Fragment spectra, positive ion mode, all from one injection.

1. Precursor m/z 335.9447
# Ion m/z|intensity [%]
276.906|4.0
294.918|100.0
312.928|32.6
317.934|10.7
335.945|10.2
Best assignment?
Reads as inorganic or metal-containing ion. Confidence 0.80. RT 8.8 min.

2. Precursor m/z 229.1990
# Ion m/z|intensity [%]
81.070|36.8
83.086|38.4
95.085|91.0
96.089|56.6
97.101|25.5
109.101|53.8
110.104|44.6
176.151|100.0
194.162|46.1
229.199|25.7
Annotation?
Composition C13H26NO2+; not identified further. The selected precursor is its M+1 isotope peak. RT 8.9 min.

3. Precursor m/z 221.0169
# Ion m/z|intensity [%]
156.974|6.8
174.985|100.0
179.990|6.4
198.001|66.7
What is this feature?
Reads as inorganic or metal-containing ion. Confidence 0.80. RT 8.5 min.

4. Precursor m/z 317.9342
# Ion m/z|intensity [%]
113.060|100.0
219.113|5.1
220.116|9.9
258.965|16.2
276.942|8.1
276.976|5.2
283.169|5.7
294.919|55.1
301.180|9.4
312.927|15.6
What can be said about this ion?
Reads as inorganic or metal-containing ion. This scan alone may not settle the call. Confidence 0.78. RT 8.8 min.

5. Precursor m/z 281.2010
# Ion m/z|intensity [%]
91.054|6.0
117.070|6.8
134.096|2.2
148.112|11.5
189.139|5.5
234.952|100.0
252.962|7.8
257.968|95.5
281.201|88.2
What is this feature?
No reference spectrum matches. No confident formula. Fragments with one fitting formula: 148.112 C10H14N+, 117.070 C9H9+, 91.054 C7H7+. RT 9.2 min.

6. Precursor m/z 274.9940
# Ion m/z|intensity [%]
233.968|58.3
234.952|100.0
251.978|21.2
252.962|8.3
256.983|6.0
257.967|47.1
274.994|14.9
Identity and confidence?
Reads as inorganic or metal-containing ion. Confidence 0.80. RT 8.8 min.

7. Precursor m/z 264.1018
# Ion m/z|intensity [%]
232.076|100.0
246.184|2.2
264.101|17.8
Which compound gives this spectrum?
Likely formula C17H13NO2 ([M+H]+, ion C17H14NO2+). Confidence 0.72. RT 9.0 min.
Annotated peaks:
232.076 = C16H10NO+ (CH4O lost)
264.101 = C17H14NO2+ (precursor)

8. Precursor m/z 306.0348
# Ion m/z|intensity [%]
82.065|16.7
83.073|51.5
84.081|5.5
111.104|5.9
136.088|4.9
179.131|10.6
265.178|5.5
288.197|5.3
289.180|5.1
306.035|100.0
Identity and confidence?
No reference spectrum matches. Formula candidates: C15H13ClNO2S+ 0.54. The first would be C15H12ClNO2S as [M+H]+. Fragments with one fitting formula: 84.081 C5H10N+, 82.065 C5H8N+. RT 8.5 min.

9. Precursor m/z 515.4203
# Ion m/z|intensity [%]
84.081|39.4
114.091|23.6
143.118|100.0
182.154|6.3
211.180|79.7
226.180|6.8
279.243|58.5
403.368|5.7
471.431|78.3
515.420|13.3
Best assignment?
Likely formula C32H54N2O3 ([M+H]+, ion C32H55N2O3+). Class: Prenol lipids. Confidence 0.87. RT 8.7 min.
Annotated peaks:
84.081 = C5H10N+
114.091 = C6H12NO+
143.118 = C7H15N2O+
182.154 = C11H20NO+
211.180 = C12H23N2O+
226.180 = C13H24NO2+
279.243 = C17H31N2O+
403.368 = C26H47N2O+
471.431 = C31H55N2O+ (CO2 lost)
515.420 = C32H55N2O3+ (precursor)

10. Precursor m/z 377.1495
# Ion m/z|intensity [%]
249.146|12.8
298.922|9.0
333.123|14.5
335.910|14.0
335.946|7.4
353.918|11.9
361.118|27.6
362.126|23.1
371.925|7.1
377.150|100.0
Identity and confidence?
Likely formula C22H20N2O4 ([M+H]+, ion C22H21N2O4+). RT 8.4 min.

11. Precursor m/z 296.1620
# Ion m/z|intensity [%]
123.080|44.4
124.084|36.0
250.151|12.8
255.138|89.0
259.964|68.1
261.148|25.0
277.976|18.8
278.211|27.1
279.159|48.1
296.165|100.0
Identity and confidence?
Composition C14H27KNO3+; not identified further. Another ion of the same compound would help confirm this. RT 8.7 min.

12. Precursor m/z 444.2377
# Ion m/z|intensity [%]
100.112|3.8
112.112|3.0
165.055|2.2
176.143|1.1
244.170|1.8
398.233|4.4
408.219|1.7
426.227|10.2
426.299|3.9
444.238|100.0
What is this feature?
Likely formula C25H33NO6 ([M+H]+, ion C25H34NO6+). Confidence 0.84. RT 8.8 min.
Annotated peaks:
100.112 = C6H14N+
112.112 = C7H14N+
165.055 = C9H9O3+
176.143 = C12H18N+
244.170 = C16H22NO+
398.233 = C24H32NO4+ (CH2O2 lost)
426.227 = C25H32NO5+ (H2O lost)
444.238 = C25H34NO6+ (precursor)
Possible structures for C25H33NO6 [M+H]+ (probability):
COC1=C(C)C(=O)OC1=C1OC23OC4CC(C2C1C)N1CCC3C41CCC=CCCCO (in silico) (0.17)
CCCC(O)C1CCCC23C=CC(C=C4OC(=C5OC(=O)C(CO)=C5OC)C(C)C42)CN13 (in silico) (0.04)
none of these (0.79)

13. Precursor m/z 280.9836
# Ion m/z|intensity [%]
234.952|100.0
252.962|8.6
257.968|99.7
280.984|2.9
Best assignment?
Reads as inorganic or metal-containing ion. Confidence 0.80. RT 8.7 min.

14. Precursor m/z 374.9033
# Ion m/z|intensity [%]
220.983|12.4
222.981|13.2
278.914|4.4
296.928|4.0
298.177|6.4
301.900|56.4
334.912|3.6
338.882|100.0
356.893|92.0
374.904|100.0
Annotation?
Reads as inorganic or metal-containing ion. Confidence 0.80. RT 8.5 min.

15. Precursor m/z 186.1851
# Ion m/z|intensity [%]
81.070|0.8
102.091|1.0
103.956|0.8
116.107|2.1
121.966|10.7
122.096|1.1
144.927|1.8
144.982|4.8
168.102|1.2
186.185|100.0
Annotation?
Composition C11H24NO+; not identified further. RT 9.3 min.

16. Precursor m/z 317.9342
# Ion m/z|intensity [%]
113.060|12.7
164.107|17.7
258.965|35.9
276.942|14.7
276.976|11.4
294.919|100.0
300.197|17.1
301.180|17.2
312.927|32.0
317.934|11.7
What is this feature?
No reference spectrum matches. No confident formula. Fragments with one fitting formula: 113.060 C6H9O2+. RT 9.2 min.

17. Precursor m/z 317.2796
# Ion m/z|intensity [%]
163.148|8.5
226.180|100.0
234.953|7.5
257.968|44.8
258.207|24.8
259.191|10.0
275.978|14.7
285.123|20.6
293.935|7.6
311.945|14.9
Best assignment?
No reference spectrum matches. No confident formula. Neutral losses: C3H9N to 258.207. RT 8.7 min.

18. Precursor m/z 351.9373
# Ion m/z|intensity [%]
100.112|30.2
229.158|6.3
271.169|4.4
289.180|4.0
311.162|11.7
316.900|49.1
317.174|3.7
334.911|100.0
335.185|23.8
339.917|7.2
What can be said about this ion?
Reads as inorganic or metal-containing ion. Confidence 0.80. RT 9.2 min.

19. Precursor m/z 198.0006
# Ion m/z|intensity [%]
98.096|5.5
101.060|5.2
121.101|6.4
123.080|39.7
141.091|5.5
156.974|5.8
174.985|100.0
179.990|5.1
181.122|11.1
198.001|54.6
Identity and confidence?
Reads as metal adduct ion. Confidence 0.51. RT 8.9 min.

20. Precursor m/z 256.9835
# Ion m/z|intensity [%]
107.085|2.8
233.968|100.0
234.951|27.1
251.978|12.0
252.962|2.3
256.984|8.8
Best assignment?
Reads as inorganic or metal-containing ion. Confidence 0.80. RT 8.8 min.

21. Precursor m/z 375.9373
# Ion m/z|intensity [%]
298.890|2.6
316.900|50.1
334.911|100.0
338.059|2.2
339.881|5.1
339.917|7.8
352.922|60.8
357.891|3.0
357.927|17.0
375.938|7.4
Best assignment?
Reads as inorganic or metal-containing ion. Confidence 0.80. RT 9.0 min.

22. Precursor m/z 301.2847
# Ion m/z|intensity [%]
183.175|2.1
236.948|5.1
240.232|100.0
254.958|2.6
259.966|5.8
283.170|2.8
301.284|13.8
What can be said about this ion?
[M+H]+ of C17H36N2O2; probably lauramidopropyl dimethylamine oxide, CCCCCCCCCCCC(=O)NCCC[N+](C)(C)[O-] or a near isomer. Class: Fatty Acyls. Confidence 0.75. RT 8.2 min.
Annotated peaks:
240.232 = C15H30NO+ (C2H7NO lost)
301.284 = C17H37N2O2+ (precursor)
Possible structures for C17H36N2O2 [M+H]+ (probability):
lauramidopropyl dimethylamine oxide, CCCCCCCCCCCC(=O)NCCC[N+](C)(C)[O-] (0.75)
none of these (0.25)

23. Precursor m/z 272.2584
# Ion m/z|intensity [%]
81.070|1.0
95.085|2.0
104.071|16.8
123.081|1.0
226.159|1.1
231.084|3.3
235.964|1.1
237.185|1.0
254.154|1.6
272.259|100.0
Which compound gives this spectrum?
Likely formula C16H33NO2 ([M+H]+, ion C16H34NO2+). Class: Carboxylic acids and derivatives. Confidence 0.80. RT 8.5 min.
Annotated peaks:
81.070 = C6H9+
95.085 = C7H11+
104.071 = C4H10NO2+
123.081 = C8H11O+
272.259 = C16H34NO2+ (precursor)
Possible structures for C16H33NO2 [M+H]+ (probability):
2-(Dodecyldimethylammonio)acetate, CCCCCCCCCCCC[N+](C)(C)CC(=O)[O-] (0.10)
none of these (0.90)

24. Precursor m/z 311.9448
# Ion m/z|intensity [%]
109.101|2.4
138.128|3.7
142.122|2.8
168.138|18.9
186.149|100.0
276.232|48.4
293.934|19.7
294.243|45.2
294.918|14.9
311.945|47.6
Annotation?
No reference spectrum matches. No confident formula. Neutral losses: NH3 to 294.918, H2O to 293.934. RT 9.1 min.

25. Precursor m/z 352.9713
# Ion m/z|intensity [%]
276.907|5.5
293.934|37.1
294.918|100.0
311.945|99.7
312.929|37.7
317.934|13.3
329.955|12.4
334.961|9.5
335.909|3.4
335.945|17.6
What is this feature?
Reads as inorganic or metal-containing ion. Confidence 0.80. RT 9.1 min.

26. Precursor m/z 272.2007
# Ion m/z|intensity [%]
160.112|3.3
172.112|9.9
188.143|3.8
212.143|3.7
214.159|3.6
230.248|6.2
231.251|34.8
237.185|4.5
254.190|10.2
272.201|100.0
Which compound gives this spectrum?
Ion formula probably C18H26NO+. RT 8.9 min.

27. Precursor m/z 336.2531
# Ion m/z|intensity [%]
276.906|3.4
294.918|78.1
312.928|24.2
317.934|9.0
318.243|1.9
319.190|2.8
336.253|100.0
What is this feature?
Composition C20H34NO3+; not identified further. Much of the strong signal is not assigned to this ion. RT 8.4 min.

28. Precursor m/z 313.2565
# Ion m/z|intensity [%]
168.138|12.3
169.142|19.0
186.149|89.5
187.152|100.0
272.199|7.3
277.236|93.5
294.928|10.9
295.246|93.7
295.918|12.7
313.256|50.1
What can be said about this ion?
Ion formula probably C18H34NO3+. The selected precursor is its M+1 isotope peak. RT 9.2 min.

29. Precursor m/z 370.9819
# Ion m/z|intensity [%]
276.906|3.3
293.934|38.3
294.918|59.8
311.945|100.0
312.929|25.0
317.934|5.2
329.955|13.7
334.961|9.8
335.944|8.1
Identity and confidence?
Reads as inorganic or metal-containing ion. Confidence 0.80. RT 8.8 min.

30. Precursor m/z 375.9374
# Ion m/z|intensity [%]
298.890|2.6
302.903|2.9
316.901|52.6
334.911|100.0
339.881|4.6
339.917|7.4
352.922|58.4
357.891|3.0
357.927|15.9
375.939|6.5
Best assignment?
Reads as inorganic or metal-containing ion. Confidence 0.80. RT 8.5 min.

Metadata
Source given for the study: environmental samples
Acquired on: Q Exactive
Extract: solid phase extraction (PPL), methanol
Material: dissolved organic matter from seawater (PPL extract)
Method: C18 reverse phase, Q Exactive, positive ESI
Data set: Lab ETNP 2017 and 2018
MassIVE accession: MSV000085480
